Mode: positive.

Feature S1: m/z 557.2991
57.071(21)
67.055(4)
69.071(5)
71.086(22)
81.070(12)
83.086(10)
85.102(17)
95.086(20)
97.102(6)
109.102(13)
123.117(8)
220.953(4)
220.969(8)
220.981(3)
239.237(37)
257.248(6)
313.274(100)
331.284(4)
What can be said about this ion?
Likely the lipid SQMG 16:0 (C25H48O11S, [M+H]+). RT 8.1 min.
Fragment ions: 57.071 = C4H9+; 69.071 = C5H9+; 71.086 = C5H11+; 81.070 = C6H9+; 83.086 = C6H11+; 85.102 = C6H13+; 95.086 = C7H11+; 97.102 = C7H13+; 109.102 = C8H13+; 123.117 = C9H15+; 239.237 = C16H31O+; 257.248 = C16H33O2+; 313.274 = C19H37O3+

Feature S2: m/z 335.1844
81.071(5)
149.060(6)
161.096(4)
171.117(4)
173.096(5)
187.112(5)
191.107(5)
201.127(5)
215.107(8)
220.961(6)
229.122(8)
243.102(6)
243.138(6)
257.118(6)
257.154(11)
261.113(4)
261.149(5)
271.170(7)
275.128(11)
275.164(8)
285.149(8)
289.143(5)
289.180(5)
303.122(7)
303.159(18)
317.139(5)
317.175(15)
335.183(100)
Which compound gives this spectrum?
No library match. Formula: undetermined. Precursor loses H2O to 317.175, CH4O to 303.159, C2H4O2 to 275.164, CH2O2 + H2O to 271.170. Low-mass fragments fit 171.117 C13H15+, 81.071 C6H9+. RT 8.4 min.

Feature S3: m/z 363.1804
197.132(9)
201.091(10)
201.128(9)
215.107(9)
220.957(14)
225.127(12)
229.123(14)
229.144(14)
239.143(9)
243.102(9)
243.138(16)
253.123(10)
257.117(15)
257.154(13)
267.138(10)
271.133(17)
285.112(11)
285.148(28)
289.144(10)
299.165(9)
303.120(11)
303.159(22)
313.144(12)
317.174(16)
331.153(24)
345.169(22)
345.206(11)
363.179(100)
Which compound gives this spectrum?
Ion C20H27O6+, likely [M+H]+ of C20H26O6; structure open. RT 8.3 min.
Fragment ions: 197.132 = C15H17+; 201.091 = C13H13O2+; 201.128 = C14H17O+; 215.107 = C14H15O2+; 225.127 = C16H17O+; 229.123 = C15H17O2+; 229.144 = C12H21O4+; 239.143 = C17H19O+; 243.102 = C15H15O3+; 243.138 = C16H19O2+; 253.123 = C17H17O2+; 257.117 = C16H17O3+; 257.154 = C17H21O2+; 267.138 = C18H19O2+ loss of C2H8O4; 271.133 = C17H19O3+ loss of C3H8O3; 285.112 = C17H17O4+ loss of C3H10O2; 285.148 = C18H21O3+ loss of C2H6O3; 289.144 = C17H21O4+ loss of C3H6O2; 299.165 = C19H23O3+ loss of CH2O2 + H2O; 313.144 = C19H21O4+ loss of CH6O2; 345.169 = C20H25O5+ loss of H2O; 363.179 = C20H27O6+ precursor

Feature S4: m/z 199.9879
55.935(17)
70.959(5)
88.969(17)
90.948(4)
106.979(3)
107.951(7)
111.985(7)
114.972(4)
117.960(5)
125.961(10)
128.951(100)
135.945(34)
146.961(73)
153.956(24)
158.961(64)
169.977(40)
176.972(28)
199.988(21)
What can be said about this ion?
Likely inorganic or metal-containing ion. RT 8.1 min.

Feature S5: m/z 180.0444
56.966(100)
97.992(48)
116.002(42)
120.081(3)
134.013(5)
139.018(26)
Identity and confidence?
Reads as calcium adduct ion (CaC6H10N3O+). RT 8.2 min.

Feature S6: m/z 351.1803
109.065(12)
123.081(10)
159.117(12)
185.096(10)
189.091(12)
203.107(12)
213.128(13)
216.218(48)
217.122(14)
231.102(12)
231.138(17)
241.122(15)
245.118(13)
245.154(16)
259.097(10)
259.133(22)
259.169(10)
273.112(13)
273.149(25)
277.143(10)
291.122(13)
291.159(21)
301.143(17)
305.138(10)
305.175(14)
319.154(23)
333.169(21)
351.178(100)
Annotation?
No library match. Formula: undetermined. Precursor loses CH4O to 319.154, CH2O2 to 305.175, C2H4O2 to 291.159. Low-mass fragments fit 159.117 C12H15+, 123.081 C8H11O+, 109.065 C7H9O+. RT 8.4 min.

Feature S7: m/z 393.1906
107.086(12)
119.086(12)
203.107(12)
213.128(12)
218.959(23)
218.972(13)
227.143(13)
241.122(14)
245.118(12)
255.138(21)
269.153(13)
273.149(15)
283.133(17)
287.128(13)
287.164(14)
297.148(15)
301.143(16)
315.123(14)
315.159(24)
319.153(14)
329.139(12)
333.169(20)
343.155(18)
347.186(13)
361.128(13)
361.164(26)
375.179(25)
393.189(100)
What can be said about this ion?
Ion C21H29O7+, likely [M+H]+ of C21H28O7; structure open. RT 8.1 min.
Fragment ions: 107.086 = C8H11+; 119.086 = C9H11+; 203.107 = C13H15O2+; 213.128 = C15H17O+; 227.143 = C16H19O+; 241.122 = C16H17O2+; 245.118 = C15H17O3+; 255.138 = C17H19O2+; 269.153 = C18H21O2+; 273.149 = C17H21O3+; 283.133 = C18H19O3+; 287.128 = C17H19O4+; 287.164 = C18H23O3+; 297.148 = C19H21O3+ loss of C2H8O4; 315.123 = C18H19O5+ loss of C3H10O2; 315.159 = C19H23O4+ loss of C2H6O3; 329.139 = C19H21O5+ loss of C2H8O2; 343.155 = C20H23O5+ loss of CH6O2; 347.186 = C20H27O5+ loss of CH2O2; 361.164 = C20H25O6+ loss of CH4O; 393.189 = C21H29O7+ precursor

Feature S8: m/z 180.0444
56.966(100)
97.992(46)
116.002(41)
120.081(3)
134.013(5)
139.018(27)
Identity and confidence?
Reads as calcium adduct ion (CaC6H10N3O+). RT 8.3 min.

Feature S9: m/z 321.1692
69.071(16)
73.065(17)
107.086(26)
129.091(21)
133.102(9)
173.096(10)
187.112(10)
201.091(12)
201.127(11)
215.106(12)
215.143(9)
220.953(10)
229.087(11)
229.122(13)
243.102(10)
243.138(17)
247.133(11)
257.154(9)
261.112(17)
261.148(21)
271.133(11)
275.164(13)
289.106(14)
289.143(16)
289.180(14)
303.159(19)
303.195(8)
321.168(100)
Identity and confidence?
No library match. Ranked ion formulas (unconfirmed): C18H25O5+ 0.90. The first would be C18H24O5 as [M+H]+. Under C18H25O5+: fragment formulas: 271.133 C17H19O3+, 261.148 C16H21O3+, 261.112 C15H17O4+, 257.154 C17H21O2+, 247.133 C15H19O3+, 243.138 C16H19O2+, 243.102 C15H15O3+, 229.122 C15H17O2+, 215.143 C15H19O+, 215.106 C14H15O2+, 201.127 C14H17O+, 201.091 C13H13O2+, 187.112 C13H15O+, 173.096 C12H13O+, 133.102 C10H13+, 129.091 C7H13O2+, 107.086 C8H11+, 73.065 C4H9O+, 69.071 C5H9+. Precursor loses H2O to 303.159, CH4O to 289.143, CH2O2 to 275.164, C2H4O2 to 261.148. RT 8.1 min.

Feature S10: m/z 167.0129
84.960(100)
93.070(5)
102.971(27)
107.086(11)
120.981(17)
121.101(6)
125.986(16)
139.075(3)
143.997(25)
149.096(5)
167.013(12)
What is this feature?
Likely inorganic or metal-containing ion. RT 8.3 min.

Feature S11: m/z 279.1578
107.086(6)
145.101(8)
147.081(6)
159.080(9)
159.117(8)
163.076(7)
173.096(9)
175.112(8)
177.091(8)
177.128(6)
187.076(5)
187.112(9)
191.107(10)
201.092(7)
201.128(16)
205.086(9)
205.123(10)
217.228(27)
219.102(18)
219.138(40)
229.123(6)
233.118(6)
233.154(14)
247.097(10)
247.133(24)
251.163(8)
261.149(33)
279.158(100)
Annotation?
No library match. Formula: undetermined. Precursor loses H2O to 261.149, CH4O to 247.133, CH2O2 to 233.154, C2H4O2 to 219.138. Low-mass fragments fit 159.117 C12H15+, 159.080 C11H11O+, 145.101 C11H13+, 107.086 C8H11+. RT 8.2 min.

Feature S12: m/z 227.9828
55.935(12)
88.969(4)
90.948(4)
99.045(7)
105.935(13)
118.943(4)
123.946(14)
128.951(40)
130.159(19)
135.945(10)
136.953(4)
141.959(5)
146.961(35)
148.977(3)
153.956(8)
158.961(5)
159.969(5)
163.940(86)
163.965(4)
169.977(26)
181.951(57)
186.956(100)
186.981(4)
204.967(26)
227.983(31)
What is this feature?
Likely inorganic or metal-containing ion. RT 8.3 min.

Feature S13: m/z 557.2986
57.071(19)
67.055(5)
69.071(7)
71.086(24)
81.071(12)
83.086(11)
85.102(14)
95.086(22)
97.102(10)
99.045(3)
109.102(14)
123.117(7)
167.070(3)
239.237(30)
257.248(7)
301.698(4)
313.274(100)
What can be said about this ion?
Likely the lipid SQMG 16:0 (C25H48O11S, [M+H]+). RT 8.3 min.
Fragment ions: 57.071 = C4H9+; 67.055 = C5H7+; 69.071 = C5H9+; 71.086 = C5H11+; 81.071 = C6H9+; 83.086 = C6H11+; 85.102 = C6H13+; 95.086 = C7H11+; 97.102 = C7H13+; 109.102 = C8H13+; 123.117 = C9H15+; 239.237 = C16H31O+; 257.248 = C16H33O2+; 313.274 = C19H37O3+

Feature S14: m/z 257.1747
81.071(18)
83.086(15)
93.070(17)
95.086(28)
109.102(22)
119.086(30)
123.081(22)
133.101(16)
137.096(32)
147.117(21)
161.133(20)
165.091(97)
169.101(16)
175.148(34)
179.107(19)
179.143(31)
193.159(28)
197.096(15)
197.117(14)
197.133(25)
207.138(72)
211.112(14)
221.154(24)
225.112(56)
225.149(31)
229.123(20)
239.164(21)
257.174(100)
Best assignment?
Ion C14H25O4+, likely [M+H]+ of C14H24O4; structure open. RT 8.3 min.
Fragment ions: 81.071 = C6H9+; 83.086 = C6H11+; 93.070 = C7H9+; 95.086 = C7H11+; 109.102 = C8H13+; 119.086 = C9H11+; 123.081 = C8H11O+; 133.101 = C10H13+; 137.096 = C9H13O+; 147.117 = C11H15+; 161.133 = C12H17+ loss of C2H8O4; 169.101 = C13H13+ loss of CH12O4; 175.148 = C13H19+ loss of CH6O4; 179.107 = C11H15O2+ loss of C3H10O2; 179.143 = C12H19O+ loss of C2H6O3; 193.159 = C13H21O+ loss of CH2O2 + H2O; 197.117 = C11H17O3+ loss of C3H8O; 207.138 = C13H19O2+ loss of CH6O2; 221.154 = C14H21O2+ loss of 2 H2O; 225.149 = C13H21O3+ loss of CH4O; 239.164 = C14H23O3+ loss of H2O; 257.174 = C14H25O4+ precursor

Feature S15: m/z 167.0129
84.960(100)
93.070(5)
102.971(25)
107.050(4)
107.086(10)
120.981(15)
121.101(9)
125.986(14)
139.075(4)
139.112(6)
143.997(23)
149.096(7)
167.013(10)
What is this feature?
Likely inorganic or metal-containing ion. RT 8.0 min.

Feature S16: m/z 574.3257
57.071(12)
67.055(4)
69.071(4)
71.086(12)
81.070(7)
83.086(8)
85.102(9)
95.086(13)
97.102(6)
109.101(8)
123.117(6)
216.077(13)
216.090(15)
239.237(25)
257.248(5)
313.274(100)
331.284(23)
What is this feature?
Tentatively the lipid SQMG 16:0 (C25H48O11S, [M+NH4]+). RT 8.3 min.
Fragment ions: 57.071 = C4H9+; 71.086 = C5H11+; 81.070 = C6H9+; 83.086 = C6H11+; 85.102 = C6H13+; 95.086 = C7H11+; 97.102 = C7H13+; 109.101 = C8H13+; 123.117 = C9H15+; 239.237 = C16H31O+; 257.248 = C16H33O2+; 313.274 = C19H37O3+; 331.284 = C19H39O4+

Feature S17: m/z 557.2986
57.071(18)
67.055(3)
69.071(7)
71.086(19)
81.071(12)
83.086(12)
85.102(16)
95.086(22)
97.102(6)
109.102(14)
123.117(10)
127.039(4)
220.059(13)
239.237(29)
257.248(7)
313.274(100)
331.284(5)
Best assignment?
Likely the lipid SQMG 16:0 (C25H48O11S, [M+H]+). RT 8.2 min.
Fragment ions: 57.071 = C4H9+; 69.071 = C5H9+; 71.086 = C5H11+; 81.071 = C6H9+; 83.086 = C6H11+; 85.102 = C6H13+; 95.086 = C7H11+; 97.102 = C7H13+; 109.102 = C8H13+; 123.117 = C9H15+; 239.237 = C16H31O+; 257.248 = C16H33O2+; 313.274 = C19H37O3+; 331.284 = C19H39O4+

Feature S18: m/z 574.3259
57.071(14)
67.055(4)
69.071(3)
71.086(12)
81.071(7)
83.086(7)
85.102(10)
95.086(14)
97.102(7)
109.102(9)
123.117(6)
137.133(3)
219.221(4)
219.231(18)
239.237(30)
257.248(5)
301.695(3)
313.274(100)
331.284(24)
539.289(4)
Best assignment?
Tentatively the lipid SQMG 16:0 (C25H48O11S, [M+NH4]+). RT 8.1 min.
Fragment ions: 57.071 = C4H9+; 71.086 = C5H11+; 81.071 = C6H9+; 83.086 = C6H11+; 85.102 = C6H13+; 95.086 = C7H11+; 97.102 = C7H13+; 109.102 = C8H13+; 123.117 = C9H15+; 239.237 = C16H31O+; 257.248 = C16H33O2+; 313.274 = C19H37O3+; 331.284 = C19H39O4+

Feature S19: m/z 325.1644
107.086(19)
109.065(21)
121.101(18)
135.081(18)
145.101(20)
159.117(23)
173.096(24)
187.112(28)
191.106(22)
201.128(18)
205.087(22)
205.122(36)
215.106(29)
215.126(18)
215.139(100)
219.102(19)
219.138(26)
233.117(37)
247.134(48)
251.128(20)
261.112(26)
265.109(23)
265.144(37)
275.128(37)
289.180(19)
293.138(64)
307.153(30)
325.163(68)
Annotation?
Ion C17H25O6+, likely [M+H]+ of C17H24O6; structure open. RT 8.1 min.
Fragment ions: 107.086 = C8H11+; 109.065 = C7H9O+; 121.101 = C9H13+; 135.081 = C9H11O+; 145.101 = C11H13+; 159.117 = C12H15+; 173.096 = C12H13O+; 187.112 = C13H15O+; 191.106 = C12H15O2+; 201.128 = C14H17O+; 205.087 = C12H13O3+; 205.122 = C13H17O2+; 215.106 = C14H15O2+; 219.102 = C13H15O3+; 219.138 = C14H19O2+; 233.117 = C14H17O3+ loss of C3H8O3; 247.134 = C15H19O3+ loss of C2H6O3; 251.128 = C14H19O4+ loss of C3H6O2; 261.112 = C15H17O4+ loss of C2H8O2; 265.144 = C15H21O4+ loss of C2H4O2; 275.128 = C16H19O4+ loss of CH6O2; 325.163 = C17H25O6+ precursor

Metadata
Species named by the depositors: Synechococcus and Environmental
MS platform: Q-Exactive HF
Preparation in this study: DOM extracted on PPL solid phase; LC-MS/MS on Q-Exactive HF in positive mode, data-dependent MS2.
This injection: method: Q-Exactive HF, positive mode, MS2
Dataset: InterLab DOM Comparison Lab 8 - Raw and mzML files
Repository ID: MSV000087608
